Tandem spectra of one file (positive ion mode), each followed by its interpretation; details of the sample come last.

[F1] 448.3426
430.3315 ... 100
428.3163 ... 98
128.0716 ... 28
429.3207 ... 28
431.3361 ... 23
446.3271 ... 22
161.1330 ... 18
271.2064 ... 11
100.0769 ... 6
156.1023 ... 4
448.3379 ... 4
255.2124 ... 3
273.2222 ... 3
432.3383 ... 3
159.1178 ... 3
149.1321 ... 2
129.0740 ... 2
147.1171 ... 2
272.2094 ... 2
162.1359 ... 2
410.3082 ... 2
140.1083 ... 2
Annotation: Composition C27H46NO4+; not identified further. Retention time: 3.2 min.

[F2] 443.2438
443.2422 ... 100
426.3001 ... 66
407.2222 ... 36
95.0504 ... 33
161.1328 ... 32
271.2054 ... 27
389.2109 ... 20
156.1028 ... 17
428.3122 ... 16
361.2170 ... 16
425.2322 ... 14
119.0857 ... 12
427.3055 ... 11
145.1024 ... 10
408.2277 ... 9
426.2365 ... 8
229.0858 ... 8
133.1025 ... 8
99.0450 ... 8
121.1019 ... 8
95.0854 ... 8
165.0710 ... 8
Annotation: Small ions: 161.1328 C12H17+, 156.1028 C8H14NO2+, 145.1024 C11H13+, 133.1025 C10H13+, 121.1019 C9H13+, 119.0857 C9H11+, 99.0450 C5H7O2+, 95.0854 C7H11+, 95.0504 C6H7O+. Retention time: 3.4 min.

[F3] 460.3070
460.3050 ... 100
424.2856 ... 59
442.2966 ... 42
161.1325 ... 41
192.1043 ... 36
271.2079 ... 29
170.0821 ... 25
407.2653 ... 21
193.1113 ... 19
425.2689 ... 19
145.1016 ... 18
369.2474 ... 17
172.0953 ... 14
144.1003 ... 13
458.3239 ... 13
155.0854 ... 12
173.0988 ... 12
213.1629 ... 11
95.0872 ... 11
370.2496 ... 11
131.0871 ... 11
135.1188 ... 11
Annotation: Mass differences fit H2O to 442.2966, 2 H2O to 424.2856. Small ions: 170.0821 C8H12NO3+, 161.1325 C12H17+, 145.1016 C11H13+. Retention time: 3.2 min.

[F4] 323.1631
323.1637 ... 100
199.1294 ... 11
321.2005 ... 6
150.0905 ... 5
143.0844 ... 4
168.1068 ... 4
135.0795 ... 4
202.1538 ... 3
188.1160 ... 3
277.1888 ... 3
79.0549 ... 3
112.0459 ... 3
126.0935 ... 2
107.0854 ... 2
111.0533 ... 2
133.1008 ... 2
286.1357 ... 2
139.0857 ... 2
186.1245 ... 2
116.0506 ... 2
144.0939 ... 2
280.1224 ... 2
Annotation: Composition C19H24NaO3+; not identified further. This ion alone may not settle the call. Retention time: 2.9 min.

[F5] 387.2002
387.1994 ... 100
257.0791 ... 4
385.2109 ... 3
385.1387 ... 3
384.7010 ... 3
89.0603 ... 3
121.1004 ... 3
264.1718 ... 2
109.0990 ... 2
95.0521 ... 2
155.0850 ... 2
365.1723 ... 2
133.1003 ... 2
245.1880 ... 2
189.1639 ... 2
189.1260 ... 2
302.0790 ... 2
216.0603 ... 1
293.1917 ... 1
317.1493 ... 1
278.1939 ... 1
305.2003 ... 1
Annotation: Ion formula probably C17H32NaO8+. This ion alone may not settle the call. Retention time: 2.9 min.

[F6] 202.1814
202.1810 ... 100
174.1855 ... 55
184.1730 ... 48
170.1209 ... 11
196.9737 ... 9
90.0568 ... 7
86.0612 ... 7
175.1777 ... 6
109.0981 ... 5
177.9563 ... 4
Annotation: Composition C11H24NO2+; not identified further. A better scan would help confirm this. Retention time: 3.3 min.

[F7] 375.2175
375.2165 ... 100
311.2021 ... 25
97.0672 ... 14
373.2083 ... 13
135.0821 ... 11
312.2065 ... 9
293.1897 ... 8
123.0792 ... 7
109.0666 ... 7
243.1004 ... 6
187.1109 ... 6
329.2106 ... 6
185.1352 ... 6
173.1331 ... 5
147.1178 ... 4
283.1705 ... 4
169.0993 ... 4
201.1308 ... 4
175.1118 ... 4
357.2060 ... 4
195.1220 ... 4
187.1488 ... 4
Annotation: Likely formula C22H30O5 ([M+H]+, ion C22H31O5+). Retention time: 2.9 min.

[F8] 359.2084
121.0660 ... 100 "C8H9O+"
359.2071 ... 58 "C18H31O7+ (precursor)"
173.0970 ... 28 "C12H13O+"
267.1745 ... 27
133.1019 ... 25 "C10H13+"
207.1375 ... 23
135.0809 ... 23 "C9H11O+"
147.0806 ... 17 "C10H11O+"
295.2039 ... 15
119.0865 ... 13 "C9H11+"
341.2133 ... 13
122.0692 ... 12
131.0861 ... 12 "C10H11+"
339.1924 ... 10
145.1011 ... 10 "C11H13+"
323.2003 ... 10
159.1155 ... 10
161.1355 ... 8
105.0717 ... 8
145.0654 ... 8 "C10H9O+"
161.0969 ... 7 "C11H13O+"
357.2214 ... 7
Annotation: Ion formula probably C18H31O7+. This ion alone may not settle the call. Retention time: 3.1 min.

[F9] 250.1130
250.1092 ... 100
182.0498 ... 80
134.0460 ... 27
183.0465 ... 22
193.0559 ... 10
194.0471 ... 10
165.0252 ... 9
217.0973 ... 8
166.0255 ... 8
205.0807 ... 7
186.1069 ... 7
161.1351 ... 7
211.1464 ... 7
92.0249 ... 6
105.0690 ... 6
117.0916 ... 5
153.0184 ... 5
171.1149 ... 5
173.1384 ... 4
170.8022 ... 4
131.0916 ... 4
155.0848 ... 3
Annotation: Mass differences fit C5H8 to 182.0498. Small ions: 117.0916 C6H13O2+. Retention time: 3.2 min.

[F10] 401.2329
365.2108 ... 100
121.0657 ... 92 "C8H9O+"
135.0815 ... 54 "C9H11O+"
147.0811 ... 46 "C10H11O+"
347.2025 ... 44 "C24H27O2+ (loss of 3 H2O)"
173.0977 ... 27 "C12H13O+"
225.1268 ... 24
171.0821 ... 24 "C12H11O+"
366.2159 ... 22
159.0802 ... 19
161.0978 ... 16 "C11H13O+"
243.1380 ... 16 "C16H19O2+"
115.0554 ... 15 "C9H7+"
264.1496 ... 14
353.2110 ... 14
145.1029 ... 14
213.1278 ... 14 "C15H17O+"
383.2190 ... 13
187.1105 ... 12
199.1117 ... 12 "C14H15O+"
205.1228 ... 12 "C13H17O2+"
329.1952 ... 11
Annotation: Likely formula C24H32O5 ([M+H]+, ion C24H33O5+). Likely class: Steroids and steroid derivatives. Retention time: 3.0 min.

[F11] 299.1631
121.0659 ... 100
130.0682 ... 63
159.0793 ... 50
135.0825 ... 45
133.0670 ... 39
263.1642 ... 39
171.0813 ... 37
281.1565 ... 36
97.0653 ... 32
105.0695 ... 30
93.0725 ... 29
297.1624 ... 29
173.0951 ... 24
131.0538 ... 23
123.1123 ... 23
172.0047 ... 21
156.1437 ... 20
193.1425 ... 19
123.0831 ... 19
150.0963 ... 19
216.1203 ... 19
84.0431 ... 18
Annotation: Small ions: 121.0659 C8H9O+, 97.0653 C6H9O+. Retention time: 2.8 min.

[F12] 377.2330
313.2169 ... 100 "C21H29O2+ (loss of CH2O2 + H2O)"
359.2213 ... 16
145.1035 ... 14
314.2194 ... 14
377.2282 ... 13
341.2058 ... 12
375.2163 ... 11
295.2068 ... 10 "C21H27O+ (loss of CH6O4)"
109.1022 ... 8 "C8H13+"
360.2296 ... 8
197.1308 ... 7
165.0718 ... 7
159.1196 ... 7
253.1964 ... 7 "C19H25+"
81.0701 ... 7 "C6H9+"
331.2301 ... 7 "C21H31O3+ (loss of CH2O2)"
119.0865 ... 6 "C9H11+"
169.1027 ... 6 "C13H13+"
296.2151 ... 6
332.2331 ... 6
171.1224 ... 6
135.0827 ... 6
Annotation: Likely formula C22H32O5 ([M+H]+, ion C22H33O5+). Retention time: 2.9 min.

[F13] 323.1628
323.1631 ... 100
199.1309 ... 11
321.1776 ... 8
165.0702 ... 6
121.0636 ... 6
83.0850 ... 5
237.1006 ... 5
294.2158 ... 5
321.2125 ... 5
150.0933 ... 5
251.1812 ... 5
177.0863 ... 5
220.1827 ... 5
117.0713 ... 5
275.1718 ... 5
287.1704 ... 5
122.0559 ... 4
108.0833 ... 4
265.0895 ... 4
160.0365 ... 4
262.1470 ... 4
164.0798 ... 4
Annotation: Composition C19H24NaO3+; not identified further. This ion alone may not settle the call. Retention time: 2.9 min.

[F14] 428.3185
428.3176 ... 100 "C27H42NO3+ (precursor)"
128.0715 ... 15 "C6H10NO2+"
161.1331 ... 13 "C12H17+"
426.3016 ... 8
100.0763 ... 7 "C5H10NO+"
271.2066 ... 7 "C19H27O+"
137.0948 ... 5
410.3069 ... 5 "C27H40NO2+ (loss of H2O)"
147.1194 ... 4
412.3196 ... 3
273.2223 ... 3 "C19H29O+"
156.0939 ... 3 "C12H12+•"
411.3155 ... 3 "C27H41NO2+•"
426.2316 ... 3
133.1008 ... 3
149.1344 ... 3
93.0711 ... 3 "C7H9+"
140.1064 ... 3
145.1013 ... 2 "C11H13+"
213.1664 ... 2
89.0607 ... 2
133.0673 ... 2
Annotation: Ion formula probably C27H42NO3+. A better scan would help confirm this. Retention time: 3.3 min.

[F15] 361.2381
361.2375 ... 100 "C22H33O4+ (precursor)"
359.2219 ... 67
97.0661 ... 29 "C6H9O+"
109.0655 ... 25 "C7H9O+"
313.2171 ... 25 "C21H29O2+ (loss of CH4O2)"
295.2068 ... 9 "C21H27O+ (loss of CH6O3)"
173.1329 ... 8 "C13H17+"
343.2266 ... 7
297.2217 ... 7 "C21H29O+ (loss of CH2O2 + H2O)"
341.2116 ... 7
123.0805 ... 7 "C8H11O+"
314.2210 ... 7
325.2176 ... 6 "C22H29O2+ (loss of 2 H2O)"
171.1173 ... 5 "C13H15+"
269.1917 ... 5 "C19H25O+ (loss of C3H8O3)"
119.0866 ... 5 "C9H11+"
159.1173 ... 4 "C12H15+"
109.1026 ... 4 "C8H13+"
145.1006 ... 4
133.1011 ... 4 "C10H13+"
121.1017 ... 3 "C9H13+"
147.1178 ... 3 "C11H15+"
Annotation: Composition C22H33O4+; not identified further. Likely class: Steroids and steroid derivatives. Retention time: 3.2 min.

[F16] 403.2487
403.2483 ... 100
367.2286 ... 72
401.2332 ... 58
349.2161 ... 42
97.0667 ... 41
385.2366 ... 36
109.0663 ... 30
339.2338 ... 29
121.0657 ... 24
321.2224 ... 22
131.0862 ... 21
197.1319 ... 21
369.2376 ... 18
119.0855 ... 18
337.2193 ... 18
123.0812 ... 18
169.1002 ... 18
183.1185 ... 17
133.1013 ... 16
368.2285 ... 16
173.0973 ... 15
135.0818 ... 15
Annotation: Composition C24H35O5+; not identified further. Retention time: 3.1 min.

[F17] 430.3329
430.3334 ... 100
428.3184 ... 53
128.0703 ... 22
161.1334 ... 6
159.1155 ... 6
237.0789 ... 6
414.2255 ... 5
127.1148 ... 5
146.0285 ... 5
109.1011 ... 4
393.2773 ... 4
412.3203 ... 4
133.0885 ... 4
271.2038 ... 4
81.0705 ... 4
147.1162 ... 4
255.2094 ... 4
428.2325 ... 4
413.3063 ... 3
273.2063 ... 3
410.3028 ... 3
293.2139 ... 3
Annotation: Composition C27H44NO3+; not identified further. Retention time: 3.2 min.

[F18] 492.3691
474.3585 ... 100 "C29H48NO4+ (loss of H2O)"
475.3633 ... 23
128.0710 ... 20 "C6H10NO2+"
492.3663 ... 9 "C29H50NO5+ (precursor)"
489.2674 ... 5
476.3658 ... 4
161.1321 ... 4
100.0766 ... 4
255.2128 ... 3
173.1341 ... 3
299.2368 ... 3
133.1016 ... 3
129.0755 ... 2
147.1183 ... 2
140.1069 ... 2
119.0874 ... 2
281.2267 ... 2
145.1031 ... 2
159.1170 ... 2
490.2704 ... 2
126.0924 ... 2
317.2493 ... 2
Annotation: Likely formula C29H49NO5 ([M+H]+, ion C29H50NO5+). Likely class: Steroids and steroid derivatives. Retention time: 3.0 min.

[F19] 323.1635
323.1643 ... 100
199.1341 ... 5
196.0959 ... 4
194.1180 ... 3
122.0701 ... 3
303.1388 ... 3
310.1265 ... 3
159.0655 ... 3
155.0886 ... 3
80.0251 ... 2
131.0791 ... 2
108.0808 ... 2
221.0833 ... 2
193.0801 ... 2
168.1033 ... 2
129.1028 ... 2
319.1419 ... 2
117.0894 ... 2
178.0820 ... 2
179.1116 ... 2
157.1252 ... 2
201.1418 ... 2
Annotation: Small ions: 168.1033 C9H14NO2+, 108.0808 C7H10N+. Retention time: 2.9 min.

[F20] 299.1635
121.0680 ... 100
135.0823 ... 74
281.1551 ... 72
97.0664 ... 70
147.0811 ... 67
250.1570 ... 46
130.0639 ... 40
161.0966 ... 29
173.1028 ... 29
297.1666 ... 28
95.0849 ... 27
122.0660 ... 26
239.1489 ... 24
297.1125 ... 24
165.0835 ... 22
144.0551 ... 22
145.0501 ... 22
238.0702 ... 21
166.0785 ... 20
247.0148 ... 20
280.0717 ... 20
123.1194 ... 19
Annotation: Unassigned. Retention time: 2.8 min.

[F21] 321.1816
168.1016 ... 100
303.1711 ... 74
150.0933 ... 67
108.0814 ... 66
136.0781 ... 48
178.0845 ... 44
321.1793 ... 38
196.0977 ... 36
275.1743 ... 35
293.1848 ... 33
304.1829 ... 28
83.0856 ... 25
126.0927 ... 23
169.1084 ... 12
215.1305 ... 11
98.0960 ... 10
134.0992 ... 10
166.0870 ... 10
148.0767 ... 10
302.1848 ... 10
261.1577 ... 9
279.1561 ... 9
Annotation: Composition C17H25N2O4+; not identified further. A better scan would help confirm this. Retention time: 2.9 min.

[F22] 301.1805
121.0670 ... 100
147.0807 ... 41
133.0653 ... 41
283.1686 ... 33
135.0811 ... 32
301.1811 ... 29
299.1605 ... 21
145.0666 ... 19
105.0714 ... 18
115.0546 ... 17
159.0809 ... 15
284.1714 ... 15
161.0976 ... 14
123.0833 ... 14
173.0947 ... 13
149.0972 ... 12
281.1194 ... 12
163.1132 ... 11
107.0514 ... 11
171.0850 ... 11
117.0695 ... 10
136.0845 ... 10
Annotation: Composition C19H25O3+; not identified further. A better scan would help confirm this. Retention time: 3.2 min.

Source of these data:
Organism or sample type: Homo sapiens
MS platform: maXis
Sample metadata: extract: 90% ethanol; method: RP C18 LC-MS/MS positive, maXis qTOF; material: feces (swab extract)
Dataset: AMG 500 antibiotics 09222016
MassIVE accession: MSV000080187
